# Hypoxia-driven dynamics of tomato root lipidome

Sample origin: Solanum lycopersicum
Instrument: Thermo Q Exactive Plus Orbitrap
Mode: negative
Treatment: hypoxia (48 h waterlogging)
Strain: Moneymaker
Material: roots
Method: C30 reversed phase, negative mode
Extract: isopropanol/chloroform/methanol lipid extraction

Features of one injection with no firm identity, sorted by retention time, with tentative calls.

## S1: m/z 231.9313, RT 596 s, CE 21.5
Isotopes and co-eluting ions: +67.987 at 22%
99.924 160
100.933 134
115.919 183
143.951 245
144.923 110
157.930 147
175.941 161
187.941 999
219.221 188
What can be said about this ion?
Likely inorganic or metal-containing ion.

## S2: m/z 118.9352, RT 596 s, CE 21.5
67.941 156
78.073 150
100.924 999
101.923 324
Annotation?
Likely inorganic or metal-containing ion. The spectrum may be mixed.

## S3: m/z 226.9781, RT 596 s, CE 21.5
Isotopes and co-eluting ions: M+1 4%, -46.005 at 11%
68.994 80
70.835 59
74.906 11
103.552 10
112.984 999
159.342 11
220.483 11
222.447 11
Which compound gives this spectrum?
Likely inorganic or metal-containing ion. This scan alone may not settle the call.

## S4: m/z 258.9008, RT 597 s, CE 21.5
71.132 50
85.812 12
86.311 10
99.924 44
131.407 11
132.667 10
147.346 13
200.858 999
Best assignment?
Likely inorganic or metal-containing ion. This scan alone may not settle the call.

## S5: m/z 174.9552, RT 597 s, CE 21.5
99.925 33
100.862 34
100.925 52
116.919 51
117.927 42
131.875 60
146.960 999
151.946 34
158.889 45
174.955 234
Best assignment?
Likely inorganic or metal-containing ion.

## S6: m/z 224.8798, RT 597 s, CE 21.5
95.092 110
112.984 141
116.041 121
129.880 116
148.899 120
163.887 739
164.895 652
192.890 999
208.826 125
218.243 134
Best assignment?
Likely inorganic or metal-containing ion.

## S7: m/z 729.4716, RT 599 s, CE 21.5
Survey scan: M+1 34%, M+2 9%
58.976 48
76.891 43
83.994 46
97.017 38
109.122 41
241.217 280 C15H29O2-
277.217 543 C18H29O2-
420.714 48
443.956 50
729.471 999 C39H70O10P- (precursor)
What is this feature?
Best ion formula, uncertain: C39H70O10P-.

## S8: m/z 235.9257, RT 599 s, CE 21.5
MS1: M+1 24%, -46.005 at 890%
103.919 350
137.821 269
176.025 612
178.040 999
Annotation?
Likely inorganic or metal-containing ion. This scan alone may not settle the call.

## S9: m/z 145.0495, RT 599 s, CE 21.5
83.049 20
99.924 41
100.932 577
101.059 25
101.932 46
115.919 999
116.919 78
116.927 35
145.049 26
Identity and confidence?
Likely inorganic or metal-containing ion. The spectrum may be mixed.

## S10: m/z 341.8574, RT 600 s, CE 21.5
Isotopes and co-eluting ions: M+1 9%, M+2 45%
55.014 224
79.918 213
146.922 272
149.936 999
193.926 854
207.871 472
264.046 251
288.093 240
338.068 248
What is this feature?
Likely inorganic or metal-containing ion.

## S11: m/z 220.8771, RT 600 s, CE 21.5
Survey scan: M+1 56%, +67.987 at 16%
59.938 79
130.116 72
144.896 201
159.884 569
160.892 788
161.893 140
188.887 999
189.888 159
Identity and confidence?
Likely inorganic or metal-containing ion.

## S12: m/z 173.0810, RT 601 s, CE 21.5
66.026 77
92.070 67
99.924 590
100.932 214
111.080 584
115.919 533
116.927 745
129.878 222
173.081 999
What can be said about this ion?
Likely inorganic or metal-containing ion.

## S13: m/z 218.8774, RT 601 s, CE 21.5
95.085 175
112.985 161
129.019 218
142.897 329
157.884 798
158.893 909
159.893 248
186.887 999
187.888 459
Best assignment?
Likely inorganic or metal-containing ion.

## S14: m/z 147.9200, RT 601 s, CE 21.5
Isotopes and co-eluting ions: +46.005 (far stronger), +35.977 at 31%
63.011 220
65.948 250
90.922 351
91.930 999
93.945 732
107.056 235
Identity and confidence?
Likely inorganic or metal-containing ion. This scan alone may not settle the call.

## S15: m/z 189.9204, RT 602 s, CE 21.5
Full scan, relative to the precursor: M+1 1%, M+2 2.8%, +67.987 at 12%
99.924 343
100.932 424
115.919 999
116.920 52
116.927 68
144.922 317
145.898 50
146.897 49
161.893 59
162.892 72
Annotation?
Likely inorganic or metal-containing ion.

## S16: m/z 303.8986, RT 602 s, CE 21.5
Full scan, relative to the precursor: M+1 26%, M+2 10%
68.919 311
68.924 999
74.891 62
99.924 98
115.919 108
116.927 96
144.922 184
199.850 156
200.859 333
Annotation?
Likely inorganic or metal-containing ion. This scan alone may not settle the call.

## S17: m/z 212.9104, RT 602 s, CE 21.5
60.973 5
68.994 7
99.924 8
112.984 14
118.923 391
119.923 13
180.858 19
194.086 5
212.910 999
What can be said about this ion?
Likely inorganic or metal-containing ion.

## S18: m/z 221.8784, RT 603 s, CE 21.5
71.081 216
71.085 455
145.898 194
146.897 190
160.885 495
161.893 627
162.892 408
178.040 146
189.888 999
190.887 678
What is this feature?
Likely inorganic or metal-containing ion.

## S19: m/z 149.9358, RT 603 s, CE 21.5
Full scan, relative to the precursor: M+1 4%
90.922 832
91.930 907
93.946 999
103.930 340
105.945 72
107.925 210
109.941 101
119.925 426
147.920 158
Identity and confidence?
Likely inorganic or metal-containing ion.

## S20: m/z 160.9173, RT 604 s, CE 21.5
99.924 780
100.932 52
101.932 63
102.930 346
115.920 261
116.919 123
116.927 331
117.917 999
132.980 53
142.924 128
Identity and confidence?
Likely inorganic or metal-containing ion. The spectrum may be mixed.

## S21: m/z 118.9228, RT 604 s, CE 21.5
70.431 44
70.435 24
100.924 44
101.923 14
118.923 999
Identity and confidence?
Likely inorganic or metal-containing ion. This scan alone may not settle the call.

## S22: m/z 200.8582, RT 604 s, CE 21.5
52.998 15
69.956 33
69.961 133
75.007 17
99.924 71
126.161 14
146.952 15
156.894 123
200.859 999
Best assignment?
Likely inorganic or metal-containing ion.

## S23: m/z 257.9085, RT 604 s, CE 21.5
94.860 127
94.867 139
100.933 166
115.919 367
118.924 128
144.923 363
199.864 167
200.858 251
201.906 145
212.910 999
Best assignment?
Likely inorganic or metal-containing ion.

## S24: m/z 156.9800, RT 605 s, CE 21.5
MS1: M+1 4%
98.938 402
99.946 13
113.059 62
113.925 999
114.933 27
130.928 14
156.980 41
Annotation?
Likely inorganic or metal-containing ion.

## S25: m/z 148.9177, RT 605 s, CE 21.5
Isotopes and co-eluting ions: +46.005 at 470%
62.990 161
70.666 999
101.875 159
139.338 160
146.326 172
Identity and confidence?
Likely inorganic or metal-containing ion. This scan alone may not settle the call.

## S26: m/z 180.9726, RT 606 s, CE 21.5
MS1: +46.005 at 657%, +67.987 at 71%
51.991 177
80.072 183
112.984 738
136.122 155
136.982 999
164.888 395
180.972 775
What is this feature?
Likely inorganic or metal-containing ion.

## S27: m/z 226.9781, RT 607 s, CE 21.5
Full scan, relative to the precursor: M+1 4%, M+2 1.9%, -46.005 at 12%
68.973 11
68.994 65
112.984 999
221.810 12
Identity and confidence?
Likely inorganic or metal-containing ion.

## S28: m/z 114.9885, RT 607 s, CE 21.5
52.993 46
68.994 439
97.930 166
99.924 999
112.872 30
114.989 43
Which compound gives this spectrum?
Likely inorganic or metal-containing ion. This scan alone may not settle the call. The spectrum may be mixed.

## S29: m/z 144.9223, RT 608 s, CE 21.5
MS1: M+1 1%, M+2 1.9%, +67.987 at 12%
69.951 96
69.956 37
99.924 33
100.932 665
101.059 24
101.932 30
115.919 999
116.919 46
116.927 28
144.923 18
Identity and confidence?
Likely inorganic or metal-containing ion.

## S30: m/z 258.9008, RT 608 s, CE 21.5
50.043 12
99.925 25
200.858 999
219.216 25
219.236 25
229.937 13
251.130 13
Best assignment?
Likely inorganic or metal-containing ion. This scan alone may not settle the call.
